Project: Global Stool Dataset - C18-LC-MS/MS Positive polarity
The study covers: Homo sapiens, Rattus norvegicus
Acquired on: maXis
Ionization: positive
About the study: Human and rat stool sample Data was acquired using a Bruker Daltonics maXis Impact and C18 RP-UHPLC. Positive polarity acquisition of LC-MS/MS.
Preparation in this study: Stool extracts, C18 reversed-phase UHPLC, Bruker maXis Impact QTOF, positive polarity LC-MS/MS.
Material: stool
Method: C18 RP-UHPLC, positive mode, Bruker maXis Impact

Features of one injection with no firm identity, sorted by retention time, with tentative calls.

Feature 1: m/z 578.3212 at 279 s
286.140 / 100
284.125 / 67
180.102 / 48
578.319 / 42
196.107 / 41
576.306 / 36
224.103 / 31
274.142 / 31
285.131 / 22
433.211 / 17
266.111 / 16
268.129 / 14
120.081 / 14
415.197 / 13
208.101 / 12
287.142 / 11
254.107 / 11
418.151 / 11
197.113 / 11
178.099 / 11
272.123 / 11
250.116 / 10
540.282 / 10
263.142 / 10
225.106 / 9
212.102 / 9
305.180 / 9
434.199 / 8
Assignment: Low-mass fragments fit 120.081 C8H10N+. Formula: undetermined. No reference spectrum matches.

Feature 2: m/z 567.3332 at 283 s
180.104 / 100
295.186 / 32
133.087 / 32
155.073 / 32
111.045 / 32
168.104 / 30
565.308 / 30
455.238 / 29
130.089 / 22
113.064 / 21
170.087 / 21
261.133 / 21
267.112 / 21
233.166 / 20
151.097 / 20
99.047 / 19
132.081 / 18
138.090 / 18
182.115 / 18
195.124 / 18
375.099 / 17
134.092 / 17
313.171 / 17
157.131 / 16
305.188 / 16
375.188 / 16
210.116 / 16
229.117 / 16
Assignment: Low-mass fragments fit 132.081 C9H10N+, 111.045 C6H7O2+. Formula: undetermined. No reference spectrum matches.

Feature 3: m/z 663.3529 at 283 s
295.099 / 100
302.154 / 54 C21H20NO+
296.100 / 32
180.102 / 32 C10H14NO2+
313.107 / 31
136.076 / 26 C8H10NO+
305.186 / 25 C17H25N2O3+
267.100 / 22
181.103 / 16
465.224 / 15
261.125 / 13
116.072 / 12 C5H10NO2+
168.100 / 12
205.097 / 11 C11H13N2O2+
171.146 / 11
465.215 / 11 C25H29N4O5+
303.158 / 10
120.081 / 10 C8H10N+
663.350 / 10 C35H47N6O7+ precursor
268.103 / 10
233.161 / 9 C9H21N4O3+
164.070 / 9 C9H10NO2+
166.089 / 9
225.094 / 9
305.144 / 9 C11H21N4O6+
126.095 / 8
212.107 / 8 C14H14NO+
207.094 / 8
Assignment: Likely formula C35H46N6O7 ([M+H]+, ion C35H47N6O7+). This scan alone may not settle the call. Confidence 0.73.
Ranked candidates for C35H46N6O7 [M+H]+: Tynorphin, CC(C)C(N)C(=O)NC(C(=O)NC(Cc1ccc(O)cc1)C(=O)N1CCCC1C(=O)NC(Cc1c[nH]c2ccccc12)C(=O)O)C(C)C (32%); none of these (68%)

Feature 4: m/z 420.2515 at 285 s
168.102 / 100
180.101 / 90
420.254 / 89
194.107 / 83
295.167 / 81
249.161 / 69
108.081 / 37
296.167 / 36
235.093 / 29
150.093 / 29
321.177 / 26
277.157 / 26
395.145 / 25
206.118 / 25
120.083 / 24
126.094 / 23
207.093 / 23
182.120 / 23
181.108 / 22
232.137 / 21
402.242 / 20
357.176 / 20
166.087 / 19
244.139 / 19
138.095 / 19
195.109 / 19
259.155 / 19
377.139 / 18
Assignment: Neutral losses: H2O to 402.242. Low-mass fragments fit 108.081 C7H10N+. Formula: undetermined. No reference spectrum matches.

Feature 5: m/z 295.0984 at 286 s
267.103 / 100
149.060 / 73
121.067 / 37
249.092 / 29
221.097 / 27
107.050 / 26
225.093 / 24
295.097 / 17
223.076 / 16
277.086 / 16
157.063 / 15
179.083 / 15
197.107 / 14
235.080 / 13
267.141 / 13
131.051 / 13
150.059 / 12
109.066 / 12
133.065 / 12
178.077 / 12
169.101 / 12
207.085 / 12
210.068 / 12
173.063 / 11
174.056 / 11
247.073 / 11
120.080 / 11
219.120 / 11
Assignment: Neutral losses: H2O to 277.086, CO to 267.103, CH2O2 to 249.092, C2H2O3 to 221.097. Low-mass fragments fit 169.101 C13H13+, 109.066 C7H9O+, 107.050 C7H7O+. Formula: undetermined. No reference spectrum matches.

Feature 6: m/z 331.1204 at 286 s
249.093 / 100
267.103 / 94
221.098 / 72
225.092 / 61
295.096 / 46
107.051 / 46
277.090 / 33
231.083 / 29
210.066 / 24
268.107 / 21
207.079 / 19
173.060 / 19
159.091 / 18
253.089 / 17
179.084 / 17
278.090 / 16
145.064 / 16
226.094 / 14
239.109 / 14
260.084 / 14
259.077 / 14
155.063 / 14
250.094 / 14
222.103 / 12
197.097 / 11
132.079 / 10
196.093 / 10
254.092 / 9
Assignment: Tentative composition C18H19O6+. This ion alone may not settle the call.

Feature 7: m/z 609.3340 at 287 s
345.182 / 100
344.175 / 92 C22H22N3O+
343.168 / 85
470.268 / 81
486.264 / 71 C31H36NO4+
609.332 / 51 C33H45N4O7+ precursor
180.103 / 27 C10H14NO2+
346.184 / 22
471.271 / 21
468.249 / 20
306.114 / 16 C19H16NO3+
487.265 / 16
469.258 / 15 C28H37O6+
484.252 / 14 C31H34NO4+
466.236 / 14
591.325 / 13
133.085 / 8
565.310 / 7
485.254 / 7 C28H37O7+
307.116 / 7
303.177 / 6 C15H27O6+
288.103 / 6 C19H14NO2+
437.238 / 6 C21H33N4O6+
607.325 / 6
120.083 / 5
166.089 / 5
181.107 / 5
593.317 / 5
Assignment: Tentative composition C33H45N4O7+. Confidence 0.59.

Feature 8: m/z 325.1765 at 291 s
247.144 / 100 C14H19N2O2+ (loss of C2H6O3)
180.103 / 44 C10H14NO2+
108.082 / 41 C7H10N+
168.102 / 29 C9H14NO2+
229.134 / 25 C14H17N2O+ (loss of C2H8O4)
265.159 / 20
248.150 / 17
120.082 / 17
280.094 / 16
166.083 / 15
230.134 / 15
156.100 / 14 C8H14NO2+
221.136 / 13
255.079 / 13
148.077 / 13
234.091 / 13
283.164 / 12 C14H23N2O4+ (loss of C2H2O)
165.099 / 12
124.077 / 12 C7H10NO+
284.168 / 11
109.083 / 11
157.099 / 11
121.093 / 10
150.092 / 10 C9H12NO+
177.055 / 10 C10H9O3+
95.087 / 10
164.072 / 10 C9H10NO2+
187.126 / 10
Assignment: Tentative composition C16H25N2O5+. Confidence 0.81.

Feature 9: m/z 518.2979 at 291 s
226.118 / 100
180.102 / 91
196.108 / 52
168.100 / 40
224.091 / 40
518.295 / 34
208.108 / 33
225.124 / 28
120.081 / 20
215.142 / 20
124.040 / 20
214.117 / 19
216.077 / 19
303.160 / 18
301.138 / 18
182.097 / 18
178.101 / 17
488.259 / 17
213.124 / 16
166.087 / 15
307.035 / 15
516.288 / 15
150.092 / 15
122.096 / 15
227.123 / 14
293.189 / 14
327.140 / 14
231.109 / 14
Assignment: Low-mass fragments fit 150.092 C9H12NO+, 120.081 C8H10N+. Formula: undetermined. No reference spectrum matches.

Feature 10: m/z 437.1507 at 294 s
260.129 / 100
139.050 / 100
180.103 / 98 C10H14NO2+
435.191 / 70
133.064 / 58 C9H9O+
223.084 / 43
127.050 / 40 C5H7N2O2+
168.101 / 35
126.090 / 35 C7H12NO+
150.090 / 34 C9H12NO+
164.071 / 33 C9H10NO2+
182.084 / 32
103.058 / 32
136.076 / 32 C8H10NO+
224.088 / 32
236.123 / 30
110.074 / 29
235.127 / 28
166.083 / 28
311.141 / 28
207.093 / 26 C13H16Cl+
140.053 / 26
229.053 / 26 C13H10ClN2+
180.067 / 25
272.129 / 25
343.165 / 25 C20H19N6+ (loss of C2H3ClO2)
304.128 / 25
187.147 / 24 C14H19+
Assignment: Ion formula C22H22ClN6O2+; adduct and structure open. This ion alone may not settle the call. Confidence 0.92.

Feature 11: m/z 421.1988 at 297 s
234.149 / 100 C14H20NO2+
174.128 / 37 C12H16N+
235.152 / 20
207.092 / 18 C14H11N2+
168.102 / 17 C9H14NO2+
295.162 / 13
216.138 / 11 C14H18NO+
180.102 / 8 C10H14NO2+
175.130 / 6
128.070 / 6 C6H10NO2+
251.174 / 6
162.127 / 5 C11H16N+
161.121 / 4
299.209 / 4
108.083 / 4
206.116 / 4
126.092 / 4
180.085 / 4
260.125 / 3
148.112 / 3
250.146 / 3
182.117 / 3
122.097 / 3
190.159 / 3
359.232 / 3
193.111 / 3
160.112 / 3
169.102 / 3
Assignment: Tentative composition C22H25N6O3+. This scan alone may not settle the call. Confidence 0.71.

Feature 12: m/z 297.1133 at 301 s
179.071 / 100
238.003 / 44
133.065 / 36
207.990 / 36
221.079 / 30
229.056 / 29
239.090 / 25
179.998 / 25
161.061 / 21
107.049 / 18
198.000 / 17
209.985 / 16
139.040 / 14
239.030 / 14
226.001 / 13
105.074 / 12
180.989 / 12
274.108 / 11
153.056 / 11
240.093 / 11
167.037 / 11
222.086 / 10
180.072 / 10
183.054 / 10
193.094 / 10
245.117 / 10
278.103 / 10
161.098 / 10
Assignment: Tentative composition C18H17O4+. Some main peaks are unassigned, so the spectrum may be mixed.

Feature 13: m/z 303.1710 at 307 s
180.102 / 100 C10H14NO2+
120.081 / 16 C8H10N+
121.088 / 16
152.071 / 12 C8H10NO2+
138.091 / 12 C8H12NO+
181.106 / 11
147.078 / 11
194.085 / 10
225.141 / 10
178.052 / 9
150.092 / 8 C9H12NO+
110.074 / 8
227.155 / 8 C15H19N2+ (loss of C2H4O3)
105.057 / 8
108.082 / 7
269.123 / 7
122.087 / 7
162.093 / 7 C10H12NO+
168.100 / 7 C9H14NO2+
285.160 / 7 C17H21N2O2+ (loss of H2O)
214.137 / 6
211.117 / 6
164.066 / 6
212.106 / 6 C14H14NO+ (loss of C3H9NO2)
210.136 / 6
270.149 / 6
116.071 / 5 C5H10NO2+
162.019 / 5
Assignment: Likely formula C17H22N2O3 ([M+H]+, ion C17H23N2O3+). Confidence 0.84.

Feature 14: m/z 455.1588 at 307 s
223.087 / 100
207.092 / 78
180.080 / 19 C13H10N+
208.093 / 17
251.094 / 17
224.090 / 16
180.100 / 16
355.157 / 15
192.079 / 14
195.093 / 14
235.098 / 12
196.075 / 11
178.077 / 10
206.080 / 10
391.131 / 8
169.055 / 7
194.073 / 7
205.075 / 6
190.062 / 6
222.076 / 6
275.113 / 5
274.096 / 5
239.080 / 5
272.143 / 5
229.120 / 5
163.110 / 5
120.079 / 5 C8H10N+
181.079 / 5 C11H14Cl+
Assignment: Tentative composition C22H24ClN6O3+. Confidence 0.69.

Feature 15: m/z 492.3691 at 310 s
474.359 / 100 C29H48NO4+ (loss of H2O)
475.364 / 32
180.102 / 11 C10H14NO2+
128.070 / 9 C6H10NO2+
476.366 / 8
259.096 / 6 C15H15O4+
140.107 / 5 C8H14NO+
175.076 / 5 C11H11O2+
206.084 / 4
181.104 / 4
130.084 / 3
281.224 / 3
161.136 / 3
299.236 / 3
456.346 / 3
156.103 / 3
244.096 / 3
237.093 / 3
120.081 / 3
147.117 / 3
346.148 / 3
168.100 / 2
293.185 / 2
126.092 / 2
137.058 / 2
297.114 / 2
186.084 / 2
129.071 / 2
Assignment: Likely formula C29H49NO5 ([M+H]+, ion C29H50NO5+). Likely class: Steroids and steroid derivatives. Confidence 0.87.

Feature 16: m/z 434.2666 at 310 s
180.102 / 100 C10H14NO2+
434.264 / 68 C23H36N3O5+ precursor
168.102 / 59 C9H14NO2+
126.093 / 46
127.047 / 43
309.179 / 42 C16H25N2O4+
122.097 / 38 C8H12N+
311.139 / 38
194.104 / 35
263.174 / 31 C15H23N2O2+
193.096 / 24 C10H13N2O2+
192.083 / 24
432.208 / 24
247.180 / 23 C15H23N2O+
415.176 / 23
257.136 / 22
306.107 / 22 C14H16N3O5+
321.179 / 20 C17H25N2O4+
133.103 / 20
265.163 / 19
181.107 / 19
255.150 / 18 C16H19N2O+
281.108 / 18
91.054 / 18 C7H7+
291.172 / 18
201.121 / 18
343.174 / 17
372.184 / 17
Assignment: Ion formula C23H36N3O5+; adduct and structure open. This scan alone may not settle the call. Confidence 0.91.

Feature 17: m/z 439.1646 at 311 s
207.091 / 100 C14H11N2+
208.094 / 15
192.078 / 14
180.082 / 10 C13H10N+
206.083 / 10
235.098 / 7
377.130 / 4 C20H18ClN6+ (loss of C2H6O2)
375.140 / 4
190.065 / 4
169.052 / 4
193.084 / 3
151.085 / 3
205.075 / 3
181.084 / 3
124.077 / 3
181.104 / 2
339.164 / 2
Assignment: [M+H]+ of C22H23ClN6O2; a weak lead is CC(O)CCc1nc(Cl)c(CO)n1Cc1ccc(-c2ccccc2-c2nn[nH]n2)cc1 or something close to it. Confidence 0.52.
Ranked candidates for C22H23ClN6O2 [M+H]+: CC(O)CCc1nc(Cl)c(CO)n1Cc1ccc(-c2ccccc2-c2nn[nH]n2)cc1 (32%); CCCC(O)c1nc(Cl)c(CO)n1Cc1ccc(-c2ccccc2-c2nn[nH]n2)cc1 (6%); none of these (62%)

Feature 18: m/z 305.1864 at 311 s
180.102 / 100 C10H14NO2+
181.105 / 28
138.090 / 16 C8H12NO+
120.081 / 15 C8H10N+
124.076 / 14 C7H10NO+
121.087 / 12
166.085 / 12 C9H12NO2+
245.163 / 11 C15H21N2O+ (loss of C2H4O2)
122.099 / 11
95.084 / 11
246.161 / 11
150.094 / 10
167.094 / 10
260.154 / 9
200.126 / 9 C10H18NO3+
129.067 / 8
193.128 / 8
159.082 / 8 C11H11O+
199.087 / 8
216.100 / 8 C13H14NO2+ (loss of C4H11NO)
285.153 / 8
108.079 / 8
303.267 / 7
200.107 / 7 C13H14NO+
240.112 / 7
131.086 / 7 C10H11+
107.088 / 7
208.128 / 7
Assignment: Likely formula C17H24N2O3 ([M+H]+, ion C17H25N2O3+). This scan alone may not settle the call. Confidence 0.71.

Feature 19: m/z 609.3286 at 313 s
593.336 / 100
468.252 / 99
591.318 / 74 C33H43N4O6+ (loss of H2O)
180.102 / 63 C10H14NO2+
466.234 / 59
592.315 / 57
344.174 / 47 C22H22N3O+
594.339 / 29
345.177 / 29 C14H25N4O6+
467.230 / 28
299.138 / 23 C17H19N2O3+
469.257 / 21
343.168 / 20
301.152 / 20
329.154 / 15 C23H21O2+
607.304 / 15
318.149 / 14 C21H20NO2+
255.186 / 14 C17H23N2+
486.264 / 13 C31H36NO4+
126.092 / 12 C7H12NO+
293.181 / 12 C11H25N4O5+
465.226 / 11 C28H33O6+
470.263 / 11 C26H36N3O5+
181.105 / 11
166.086 / 11 C9H12NO2+
609.325 / 10 C33H45N4O7+ precursor
303.169 / 10 C17H23N2O3+
110.073 / 9
Assignment: Likely formula C33H44N4O7 ([M+H]+, ion C33H45N4O7+). Likely class: Tetrapyrroles and derivatives. Confidence 0.93.
Ranked candidates for C33H44N4O7 [M+H]+: C=CC1=C(C)C(Cc2[nH]c(Cc3[nH]c(CC4NC(=O)C(C)C4CCO)c(C)c3CCC(=O)O)c(CCC(=O)O)c2C)NC1=O (7%); CCC1=C(C)C(O)(Cc2[nH]c(Cc3[nH]c(CC4NC(=O)C(C)=C4CC)c(C)c3CCC(=O)O)c(CCC(=O)O)c2C)NC1=O (4%); none of these (89%)
